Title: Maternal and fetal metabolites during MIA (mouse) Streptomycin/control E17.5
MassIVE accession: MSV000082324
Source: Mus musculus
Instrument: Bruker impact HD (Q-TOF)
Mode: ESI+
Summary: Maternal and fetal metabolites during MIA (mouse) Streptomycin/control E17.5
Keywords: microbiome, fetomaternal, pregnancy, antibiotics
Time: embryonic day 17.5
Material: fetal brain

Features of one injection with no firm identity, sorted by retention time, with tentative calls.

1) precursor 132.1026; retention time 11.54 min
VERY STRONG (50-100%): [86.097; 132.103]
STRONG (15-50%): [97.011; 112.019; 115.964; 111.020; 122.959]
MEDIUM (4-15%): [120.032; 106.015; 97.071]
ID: C6H14NO2+; most likely C6H13NO2 as [M+H]+. No structure assigned.

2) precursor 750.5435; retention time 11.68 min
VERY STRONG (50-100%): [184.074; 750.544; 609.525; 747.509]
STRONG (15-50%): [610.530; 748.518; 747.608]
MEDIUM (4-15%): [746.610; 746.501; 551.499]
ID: Ion formula probably C43H77NO7P+.

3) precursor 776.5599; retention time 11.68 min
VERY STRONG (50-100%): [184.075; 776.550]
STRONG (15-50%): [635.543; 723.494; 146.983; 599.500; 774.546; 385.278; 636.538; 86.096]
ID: Ion formula probably C45H79NO7P+. Estimated probability 0.71.
Peak assignments: 635.543 C43H71O3+ (loss of C2H8NO4P); 146.983 C4H4O4P+; 86.096 C5H12N+

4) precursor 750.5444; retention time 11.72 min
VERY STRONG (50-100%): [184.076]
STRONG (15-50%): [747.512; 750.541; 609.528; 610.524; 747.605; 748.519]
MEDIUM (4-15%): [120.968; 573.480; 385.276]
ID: Ion formula probably C43H77NO7P+. Estimated probability 0.82.
Peak assignments: 750.541 C43H77NO7P+ (precursor); 609.528 C41H69O3+ (loss of C2H8NO4P); 120.968 C2H2O4P+

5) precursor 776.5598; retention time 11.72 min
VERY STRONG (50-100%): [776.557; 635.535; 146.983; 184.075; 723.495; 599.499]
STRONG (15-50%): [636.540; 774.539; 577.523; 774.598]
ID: Ion formula probably C45H79NO7P+. Estimated probability 0.58.
Peak assignments: 776.557 C45H79NO7P+ (precursor); 577.523 C37H69O4+ (loss of C8H10NO3P)

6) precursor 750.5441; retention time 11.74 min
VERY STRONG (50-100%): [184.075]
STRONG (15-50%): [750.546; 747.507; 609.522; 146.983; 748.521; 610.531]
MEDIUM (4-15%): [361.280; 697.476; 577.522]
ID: Ion formula probably C43H77NO7P+.

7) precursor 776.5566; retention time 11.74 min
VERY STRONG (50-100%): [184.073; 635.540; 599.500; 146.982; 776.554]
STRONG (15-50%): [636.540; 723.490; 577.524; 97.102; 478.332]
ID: Ion formula probably C45H79NO7P+. Estimated probability 0.58.
Peak assignments: 776.554 C45H79NO7P+ (precursor); 577.524 C37H69O4+ (loss of C8H10NO3P); 478.332 C24H49NO6P+; 184.073 C5H15NO4P+; 97.102 C7H13+

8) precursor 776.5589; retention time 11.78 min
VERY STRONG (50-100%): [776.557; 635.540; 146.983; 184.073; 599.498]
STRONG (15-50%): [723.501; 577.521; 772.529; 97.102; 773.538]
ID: Ion formula probably C45H79NO7P+.

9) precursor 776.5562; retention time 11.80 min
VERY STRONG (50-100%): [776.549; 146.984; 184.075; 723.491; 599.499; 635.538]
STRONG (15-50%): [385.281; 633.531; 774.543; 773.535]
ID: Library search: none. Formula: undetermined. Neutral losses: C2H8NO4P to 635.538.

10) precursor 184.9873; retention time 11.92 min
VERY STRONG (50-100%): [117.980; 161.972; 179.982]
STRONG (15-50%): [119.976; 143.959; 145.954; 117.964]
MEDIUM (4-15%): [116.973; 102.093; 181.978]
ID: Reads as inorganic or metal-containing ion. Estimated probability 0.80.

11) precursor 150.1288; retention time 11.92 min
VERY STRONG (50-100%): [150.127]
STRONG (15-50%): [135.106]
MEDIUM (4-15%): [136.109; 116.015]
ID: Ion formula probably C10H16N+. Estimated probability 0.73.

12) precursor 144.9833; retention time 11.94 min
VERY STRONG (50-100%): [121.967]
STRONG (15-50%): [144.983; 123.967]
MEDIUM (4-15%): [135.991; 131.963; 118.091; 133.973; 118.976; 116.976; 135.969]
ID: Reads as inorganic or metal-containing ion. Estimated probability 0.80.

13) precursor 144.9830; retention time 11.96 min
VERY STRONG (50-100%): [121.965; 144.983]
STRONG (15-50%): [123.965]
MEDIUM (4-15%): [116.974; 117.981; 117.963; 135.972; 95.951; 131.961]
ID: Reads as inorganic or metal-containing ion. A better scan would help confirm this. Estimated probability 0.73.

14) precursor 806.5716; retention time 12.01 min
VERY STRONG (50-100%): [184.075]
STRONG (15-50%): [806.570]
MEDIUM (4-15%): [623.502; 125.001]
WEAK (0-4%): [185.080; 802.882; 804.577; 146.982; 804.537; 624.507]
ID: C46H81NO8P+; most likely C46H80NO8P as [M+H]+. No structure assigned. Class: Glycerophospholipids. Estimated probability 0.89.
Peak assignments: 806.570 C46H81NO8P+ (precursor); 125.001 C2H6O4P+

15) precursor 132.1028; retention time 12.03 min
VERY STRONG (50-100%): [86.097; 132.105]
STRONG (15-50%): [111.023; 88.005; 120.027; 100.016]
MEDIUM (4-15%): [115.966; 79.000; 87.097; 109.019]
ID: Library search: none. Formula: undetermined. Neutral losses: CH2O2 to 86.097. By mass alone: 86.097 C5H12N+. Commonly read as 86.097 (leucine or isoleucine immonium), though other structures fit.
